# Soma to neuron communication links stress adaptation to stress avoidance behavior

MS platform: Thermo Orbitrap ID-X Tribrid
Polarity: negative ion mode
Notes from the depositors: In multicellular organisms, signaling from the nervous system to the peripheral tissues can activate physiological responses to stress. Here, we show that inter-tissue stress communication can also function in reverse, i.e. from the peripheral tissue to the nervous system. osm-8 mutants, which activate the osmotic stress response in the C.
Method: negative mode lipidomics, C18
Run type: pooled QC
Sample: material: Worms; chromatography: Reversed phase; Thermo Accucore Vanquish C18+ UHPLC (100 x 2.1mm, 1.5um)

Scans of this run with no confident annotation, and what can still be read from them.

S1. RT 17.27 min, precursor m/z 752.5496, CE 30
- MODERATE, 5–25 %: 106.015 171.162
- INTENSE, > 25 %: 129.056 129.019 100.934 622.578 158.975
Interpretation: Unassigned. The spectrum may be mixed.

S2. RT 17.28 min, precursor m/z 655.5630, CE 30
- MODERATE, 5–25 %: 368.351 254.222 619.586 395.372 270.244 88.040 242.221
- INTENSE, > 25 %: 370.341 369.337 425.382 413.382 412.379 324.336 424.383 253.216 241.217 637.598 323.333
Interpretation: Not annotated. The spectrum may be mixed.

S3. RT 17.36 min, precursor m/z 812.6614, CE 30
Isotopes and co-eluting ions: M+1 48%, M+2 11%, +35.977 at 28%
- MODERATE, 5–25 %: 632.599 [C41H78NO3-] 266.249 [C17H32NO-] 650.610 [C41H80NO4-] 409.388 179.056 [C6H11O6-] 408.384 [C26H50NO2-] 337.347 [C23H45O-] 338.351 267.252 100.933 143.035 [C6H7O4-] 102.027
- INTENSE, > 25 %: 633.602 101.024 [C4H5O3-] 89.024 [C3H5O3-] 119.035 [C4H7O4-] 651.613 113.024 [C5H5O3-]
Interpretation: Composition C47H90NO9-; not identified further. Estimated probability 0.95.

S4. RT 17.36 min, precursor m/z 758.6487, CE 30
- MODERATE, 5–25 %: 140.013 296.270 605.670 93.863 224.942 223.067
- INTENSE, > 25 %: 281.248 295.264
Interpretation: Tentative formulas, best first: C44H88NO8- (49% of fragment height). The spectrum may be mixed.

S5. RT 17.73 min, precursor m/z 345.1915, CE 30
- MODERATE, 5–25 %: 57.035 [C3H5O-] 298.268 94.063 276.251 73.030 [C3H5O2-]
- INTENSE, > 25 %: 59.014 [C2H3O2-]
Interpretation: Ion formula probably C17H29O7-. Estimated probability 0.84. The spectrum may be mixed.

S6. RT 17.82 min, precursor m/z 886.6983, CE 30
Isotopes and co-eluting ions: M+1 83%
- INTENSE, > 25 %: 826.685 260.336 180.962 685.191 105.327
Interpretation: Ion formula probably C50H96NO11-.

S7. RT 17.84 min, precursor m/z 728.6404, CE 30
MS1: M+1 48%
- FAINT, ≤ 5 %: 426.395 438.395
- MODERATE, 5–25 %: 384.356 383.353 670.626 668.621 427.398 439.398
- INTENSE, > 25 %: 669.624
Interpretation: Composition C43H86NO7-; not identified further.

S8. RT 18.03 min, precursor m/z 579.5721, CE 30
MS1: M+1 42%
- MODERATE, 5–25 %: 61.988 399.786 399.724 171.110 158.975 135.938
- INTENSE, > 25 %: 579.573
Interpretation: Likely inorganic or metal-containing ion. Estimated probability 0.65.

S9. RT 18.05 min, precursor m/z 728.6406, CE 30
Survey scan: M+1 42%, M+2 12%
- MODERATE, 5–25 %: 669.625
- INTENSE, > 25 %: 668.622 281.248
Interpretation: Ion formula probably C43H86NO7-.

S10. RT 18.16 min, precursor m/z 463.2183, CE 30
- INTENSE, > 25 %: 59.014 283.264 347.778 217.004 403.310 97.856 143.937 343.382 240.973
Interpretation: Ion formula probably C21H35O11-. This ion alone may not settle the call. Much of the strong signal is not assigned to this ion. The spectrum may be mixed.

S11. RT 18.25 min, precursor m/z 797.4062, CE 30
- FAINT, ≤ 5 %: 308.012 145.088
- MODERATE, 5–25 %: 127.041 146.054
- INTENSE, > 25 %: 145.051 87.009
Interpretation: Unknown. The spectrum may be mixed.

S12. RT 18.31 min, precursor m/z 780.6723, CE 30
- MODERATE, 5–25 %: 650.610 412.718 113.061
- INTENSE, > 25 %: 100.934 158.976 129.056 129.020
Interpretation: Ion formula probably C47H90NO7-. This ion alone may not settle the call. Much of the strong signal is not assigned to this ion. The spectrum may be mixed.

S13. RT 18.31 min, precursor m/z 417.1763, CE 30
- MODERATE, 5–25 %: 132.316 52.542 128.669
- INTENSE, > 25 %: 59.014 [C2H3O2-]
Interpretation: Composition C19H29O10-; not identified further. A better scan would help confirm this. Estimated probability 0.96.

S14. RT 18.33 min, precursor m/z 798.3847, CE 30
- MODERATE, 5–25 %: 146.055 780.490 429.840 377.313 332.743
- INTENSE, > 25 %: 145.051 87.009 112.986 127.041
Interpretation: Unassigned. The spectrum may be mixed.

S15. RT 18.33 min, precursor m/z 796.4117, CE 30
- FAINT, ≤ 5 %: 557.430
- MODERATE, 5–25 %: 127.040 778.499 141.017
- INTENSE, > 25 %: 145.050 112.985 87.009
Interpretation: Not annotated. The spectrum may be mixed.
